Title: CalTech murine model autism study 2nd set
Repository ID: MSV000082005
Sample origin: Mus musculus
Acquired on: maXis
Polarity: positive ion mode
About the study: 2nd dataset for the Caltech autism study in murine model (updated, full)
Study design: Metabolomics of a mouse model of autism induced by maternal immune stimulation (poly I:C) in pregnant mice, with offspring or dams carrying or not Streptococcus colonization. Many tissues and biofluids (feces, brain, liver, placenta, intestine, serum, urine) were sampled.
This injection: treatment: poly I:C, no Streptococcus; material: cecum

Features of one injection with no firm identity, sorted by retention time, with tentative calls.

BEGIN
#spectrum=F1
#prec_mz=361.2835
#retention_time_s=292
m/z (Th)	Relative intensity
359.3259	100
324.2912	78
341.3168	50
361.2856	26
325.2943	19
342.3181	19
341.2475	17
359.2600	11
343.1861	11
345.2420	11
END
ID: No confident match or formula.

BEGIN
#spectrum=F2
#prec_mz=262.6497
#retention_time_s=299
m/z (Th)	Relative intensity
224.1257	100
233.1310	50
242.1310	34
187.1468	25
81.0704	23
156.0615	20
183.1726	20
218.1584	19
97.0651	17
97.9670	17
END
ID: Not annotated.

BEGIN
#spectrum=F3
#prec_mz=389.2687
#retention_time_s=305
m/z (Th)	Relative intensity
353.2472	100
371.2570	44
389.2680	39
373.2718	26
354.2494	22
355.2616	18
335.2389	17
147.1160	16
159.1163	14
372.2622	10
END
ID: Precursor loses 2 H2O to 353.2472. The ion is C24H37O4+. Class: Steroids and steroid derivatives. A better scan would help confirm this. Confidence 0.98.
Ranked candidates: 0.42 3,12-Diketocholanic acid, CC(CCC(=O)O)C1CCC2C3CCC4CC(=O)CCC4(C)C3CC(=O)C12C as [M+H]+; 0.06 CC(CCC(=O)O)C1CCC2C3C(O)C(O)C4CC(O)CCC4(C)C3CC(O)C12C as [M+H-2H2O]+; 0.04 3,7-Diketocholanic acid, CC(CCC(=O)O)C1CCC2C3C(=O)CC4CC(=O)CCC4(C)C3CCC12C as [M+H]+; 0.03 3beta,7alpha,12alpha-Trihydroxychol-5-en-24-oic Acid, CC(CCC(=O)O)C1CCC2C3C(O)C=C4CC(O)CCC4(C)C3CC(O)C12C as [M+H-H2O]+; 0.45 not listed

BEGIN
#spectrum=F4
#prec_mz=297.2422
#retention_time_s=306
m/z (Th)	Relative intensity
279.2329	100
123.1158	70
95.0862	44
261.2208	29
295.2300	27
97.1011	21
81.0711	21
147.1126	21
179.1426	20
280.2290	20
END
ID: Precursor loses H2O to 279.2329, 2 H2O to 261.2208. Fragments: 261.2208 C18H29O+, 179.1426 C12H19O+, 97.1011 C7H13+, 95.0862 C7H11+. The ion is C18H33O3+.

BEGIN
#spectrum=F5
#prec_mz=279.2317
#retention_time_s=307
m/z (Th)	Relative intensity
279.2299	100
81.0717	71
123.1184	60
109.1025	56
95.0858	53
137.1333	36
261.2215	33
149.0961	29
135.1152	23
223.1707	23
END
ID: Precursor loses H2O to 261.2215. Fragments with one fitting formula: 149.0961 C10H13O+, 95.0858 C7H11+.

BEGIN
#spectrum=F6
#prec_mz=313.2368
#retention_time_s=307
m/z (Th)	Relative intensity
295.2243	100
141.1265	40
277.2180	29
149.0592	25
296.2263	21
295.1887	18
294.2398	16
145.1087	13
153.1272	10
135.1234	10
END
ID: Ion formula probably C18H33O4+. A better scan would help confirm this.

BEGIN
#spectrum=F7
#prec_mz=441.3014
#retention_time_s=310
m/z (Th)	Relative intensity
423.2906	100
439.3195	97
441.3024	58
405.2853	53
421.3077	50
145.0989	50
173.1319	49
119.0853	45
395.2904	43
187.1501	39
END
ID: Precursor loses H2O to 423.2906. Fragments with one fitting formula: 173.1319 C13H17+, 119.0853 C9H11+.

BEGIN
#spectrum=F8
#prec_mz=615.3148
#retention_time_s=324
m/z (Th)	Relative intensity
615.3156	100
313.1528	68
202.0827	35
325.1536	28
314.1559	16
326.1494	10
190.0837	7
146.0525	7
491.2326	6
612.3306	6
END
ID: Assigned ions: 491.2326 C32H31N2O3+, 326.1494 C18H20N3O3+, 325.1536 C19H21N2O3+, 313.1528 C16H22N2NaO3+, 202.0827 C7H12N3O4+, 190.0837 C9H13NNaO2+. C33H44N4NaO6+; most likely C33H44N4O6 as [M+Na]+. No structure assigned. Class: Tetrapyrroles and derivatives. Confidence 0.77.
Ranked candidates for C33H44N4O6 [M+Na]+: 0.47 Urobilinogen, CCC1=C(C)C(Cc2[nH]c(Cc3[nH]c(CC4NC(=O)C(C)=C4CC)c(C)c3CCC(=O)O)c(CCC(=O)O)c2C)NC1=O; 0.04 CCC1=C(C)C(Cc2[nH]c(Cc3[nH]c(C=C4NC(=O)C(C)C4CC)c(C)c3CCC(=O)O)c(CCC(=O)O)c2C)NC1=O; 0.49 not listed

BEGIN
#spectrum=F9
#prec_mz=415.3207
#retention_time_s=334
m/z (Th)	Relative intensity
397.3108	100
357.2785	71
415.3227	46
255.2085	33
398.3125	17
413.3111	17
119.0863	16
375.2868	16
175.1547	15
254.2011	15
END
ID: Precursor loses H2O to 397.3108. The ion is C27H43O3+. A better scan would help confirm this. Confidence 0.98.

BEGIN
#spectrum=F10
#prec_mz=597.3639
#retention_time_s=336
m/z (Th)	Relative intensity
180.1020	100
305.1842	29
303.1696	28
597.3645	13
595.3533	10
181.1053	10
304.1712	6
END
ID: Main product ions: 303.1696 C17H23N2O3+, 180.1020 C10H14NO2+. Tentatively Stercobilinogen, CCC1C(=O)NC(Cc2[nH]c(Cc3[nH]c(CC4NC(=O)C(C)C4CC)c(C)c3CCC(=O)O)c(CCC(=O)O)c2C)C1C or a related isomer (C33H48N4O6, [M+H]+). Class: Tetrapyrroles and derivatives. Confidence 0.52.
Ranked candidates for C33H48N4O6 [M+H]+: 0.33 Stercobilinogen, CCC1C(=O)NC(Cc2[nH]c(Cc3[nH]c(CC4NC(=O)C(C)C4CC)c(C)c3CCC(=O)O)c(CCC(=O)O)c2C)C1C; 0.67 not listed

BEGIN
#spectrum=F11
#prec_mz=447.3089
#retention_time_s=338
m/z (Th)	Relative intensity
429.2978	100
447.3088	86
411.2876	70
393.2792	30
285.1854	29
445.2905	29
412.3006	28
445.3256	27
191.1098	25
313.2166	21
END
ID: Precursor loses H2O to 429.2978, 2 H2O to 411.2876. Ion formula probably C27H43O5+. A better scan would help confirm this.

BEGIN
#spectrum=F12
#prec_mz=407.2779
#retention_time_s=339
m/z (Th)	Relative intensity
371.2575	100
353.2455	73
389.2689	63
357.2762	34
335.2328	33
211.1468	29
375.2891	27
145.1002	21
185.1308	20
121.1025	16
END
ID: Precursor loses 2 H2O to 371.2575, 3 H2O to 353.2455. Fragments: 389.2689 C24H37O4+, 371.2575 C24H35O3+. Ion formula probably C24H39O5+.

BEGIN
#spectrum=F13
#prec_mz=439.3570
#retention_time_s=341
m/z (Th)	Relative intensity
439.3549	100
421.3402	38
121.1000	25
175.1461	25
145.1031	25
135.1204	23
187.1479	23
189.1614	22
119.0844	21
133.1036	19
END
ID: The ion is C30H47O2+.

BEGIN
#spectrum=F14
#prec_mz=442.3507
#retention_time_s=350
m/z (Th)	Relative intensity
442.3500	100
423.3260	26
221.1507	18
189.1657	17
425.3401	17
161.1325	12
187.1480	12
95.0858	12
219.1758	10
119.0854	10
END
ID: Fragments with one fitting formula: 161.1325 C12H17+, 119.0854 C9H11+, 95.0858 C7H11+.

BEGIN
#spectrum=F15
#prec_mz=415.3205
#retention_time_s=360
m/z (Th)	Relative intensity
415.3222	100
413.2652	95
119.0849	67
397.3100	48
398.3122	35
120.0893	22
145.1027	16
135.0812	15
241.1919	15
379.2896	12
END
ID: Precursor loses H2O to 397.3100. Assigned ions: 397.3100 C27H41O2+, 135.0812 C9H11O+, 119.0849 C9H11+. The ion is C27H43O3+.

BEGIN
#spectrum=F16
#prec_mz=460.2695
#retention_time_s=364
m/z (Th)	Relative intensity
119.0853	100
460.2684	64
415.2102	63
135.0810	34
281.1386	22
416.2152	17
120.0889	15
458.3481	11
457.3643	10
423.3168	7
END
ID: Ion formula probably C26H38NO6+. Confidence 0.82.

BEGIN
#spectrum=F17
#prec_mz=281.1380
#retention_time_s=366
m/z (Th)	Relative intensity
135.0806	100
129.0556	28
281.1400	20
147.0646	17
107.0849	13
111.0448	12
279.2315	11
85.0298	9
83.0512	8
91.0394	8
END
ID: Precursor loses C6H10O4 to 135.0806. The ion is C15H21O5+. A better scan would help confirm this. Confidence 0.92.

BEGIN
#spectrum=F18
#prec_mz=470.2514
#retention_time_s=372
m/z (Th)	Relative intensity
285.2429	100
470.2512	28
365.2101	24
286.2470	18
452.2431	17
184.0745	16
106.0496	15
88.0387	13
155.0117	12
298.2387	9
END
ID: Fragment formulas: 298.2387 C17H32NO3+, 285.2429 C17H33O3+, 106.0496 C3H8NO3+, 88.0387 C3H6NO2+. Tentatively the lipid LPS 14:0 (C20H40NO9P, [M+H]+). Confidence 0.63.

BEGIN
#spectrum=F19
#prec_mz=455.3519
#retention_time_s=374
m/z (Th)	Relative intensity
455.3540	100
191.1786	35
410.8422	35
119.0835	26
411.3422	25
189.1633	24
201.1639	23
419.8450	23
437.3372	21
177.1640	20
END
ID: Peaks explained: 201.1639 C15H21+, 191.1786 C14H23+, 189.1633 C14H21+, 177.1640 C13H21+. The ion is C30H47O3+.

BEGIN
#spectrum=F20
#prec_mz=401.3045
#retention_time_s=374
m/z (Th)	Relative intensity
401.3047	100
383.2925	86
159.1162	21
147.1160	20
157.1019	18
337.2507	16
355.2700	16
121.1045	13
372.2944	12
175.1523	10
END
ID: Main product ions: 159.1162 C12H15+, 147.1160 C11H15+. The ion is C26H41O3+.

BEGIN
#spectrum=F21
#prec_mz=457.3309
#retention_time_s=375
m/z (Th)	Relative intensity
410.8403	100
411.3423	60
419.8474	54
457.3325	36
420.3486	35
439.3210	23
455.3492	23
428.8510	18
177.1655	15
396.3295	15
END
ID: Precursor loses H2O to 439.3210. Ion formula probably C29H45O4+. Much of the strong signal is not assigned to this ion.

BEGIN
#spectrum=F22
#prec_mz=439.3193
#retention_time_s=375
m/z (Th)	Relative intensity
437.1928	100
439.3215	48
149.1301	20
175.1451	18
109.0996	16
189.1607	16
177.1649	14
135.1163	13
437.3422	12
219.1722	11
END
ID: The ion is C29H43O3+. Possibly formed in the source. Much of the strong signal is not assigned to this ion.

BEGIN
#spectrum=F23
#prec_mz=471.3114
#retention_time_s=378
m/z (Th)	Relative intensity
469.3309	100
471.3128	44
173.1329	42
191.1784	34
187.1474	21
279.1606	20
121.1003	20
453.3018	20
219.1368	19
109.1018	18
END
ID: Precursor loses H2O to 453.3018. Ion formula probably C29H43O5+. A better scan would help confirm this.

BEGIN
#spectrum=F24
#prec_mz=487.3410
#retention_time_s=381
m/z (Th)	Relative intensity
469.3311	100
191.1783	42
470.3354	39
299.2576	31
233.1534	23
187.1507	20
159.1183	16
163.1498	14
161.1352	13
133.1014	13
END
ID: Precursor loses H2O to 469.3311. The ion is C30H47O5+. A better scan would help confirm this.

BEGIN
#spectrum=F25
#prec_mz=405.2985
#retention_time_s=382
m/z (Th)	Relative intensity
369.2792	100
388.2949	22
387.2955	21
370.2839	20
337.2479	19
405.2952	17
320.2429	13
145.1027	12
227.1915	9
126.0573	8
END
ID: Ion formula probably C25H41O4+.

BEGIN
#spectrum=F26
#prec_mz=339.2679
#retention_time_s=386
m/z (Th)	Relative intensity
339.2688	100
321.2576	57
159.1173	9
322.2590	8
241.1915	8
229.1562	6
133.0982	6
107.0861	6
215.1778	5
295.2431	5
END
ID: Precursor loses H2O to 321.2576. Peaks explained: 321.2576 C24H33+, 295.2431 C22H31+, 159.1173 C12H15+, 107.0861 C8H11+. Ion formula probably C24H35O+. Confidence 0.82.

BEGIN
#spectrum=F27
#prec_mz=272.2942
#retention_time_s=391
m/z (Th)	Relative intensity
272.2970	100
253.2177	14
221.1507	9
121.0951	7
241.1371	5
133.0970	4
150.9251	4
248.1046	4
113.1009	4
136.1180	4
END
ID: Not annotated.

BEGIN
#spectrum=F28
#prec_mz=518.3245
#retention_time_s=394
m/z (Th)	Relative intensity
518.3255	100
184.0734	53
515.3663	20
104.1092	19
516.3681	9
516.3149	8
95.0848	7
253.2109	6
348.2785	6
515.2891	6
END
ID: Fragment formulas: 184.0734 C5H15NO4P+, 95.0848 C7H11+. Tentatively the lipid LPC 18:3 (C26H48NO7P, [M+H]+).

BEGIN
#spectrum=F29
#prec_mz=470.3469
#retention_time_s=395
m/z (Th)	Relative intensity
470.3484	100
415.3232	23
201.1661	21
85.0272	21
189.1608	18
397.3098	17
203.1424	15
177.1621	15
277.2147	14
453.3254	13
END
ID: Ion formula probably C26H48NO6+.

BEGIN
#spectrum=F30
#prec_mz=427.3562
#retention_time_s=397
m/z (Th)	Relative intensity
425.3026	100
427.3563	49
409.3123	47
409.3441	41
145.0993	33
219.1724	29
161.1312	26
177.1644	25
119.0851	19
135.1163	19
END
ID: Fragments: 177.1644 C13H21+, 135.1163 C10H15+, 119.0851 C9H11+. Ion formula probably C29H47O2+.

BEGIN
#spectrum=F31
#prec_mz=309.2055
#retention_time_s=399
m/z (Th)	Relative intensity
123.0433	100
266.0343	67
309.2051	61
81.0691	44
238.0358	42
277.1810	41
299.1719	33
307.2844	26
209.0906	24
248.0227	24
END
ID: Peaks explained: 123.0433 C7H7O2+, 81.0691 C6H9+. Ion formula probably C18H29O4+. Much of the strong signal is not assigned to this ion.

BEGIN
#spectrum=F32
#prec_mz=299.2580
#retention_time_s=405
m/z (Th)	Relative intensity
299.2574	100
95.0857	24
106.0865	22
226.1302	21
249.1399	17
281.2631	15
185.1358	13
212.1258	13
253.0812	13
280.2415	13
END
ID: Ion formula probably C18H35O3+.

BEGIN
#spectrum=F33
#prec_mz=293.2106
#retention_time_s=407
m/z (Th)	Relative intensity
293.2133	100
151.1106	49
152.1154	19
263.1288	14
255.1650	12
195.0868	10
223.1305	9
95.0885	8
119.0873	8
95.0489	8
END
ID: Fragments with one fitting formula: 95.0489 C6H7O+.

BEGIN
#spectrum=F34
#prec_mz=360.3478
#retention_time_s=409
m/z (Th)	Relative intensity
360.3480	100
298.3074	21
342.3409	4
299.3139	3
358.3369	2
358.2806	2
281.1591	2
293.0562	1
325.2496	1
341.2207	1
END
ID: Ion formula probably C21H46NO3+. A better scan would help confirm this.
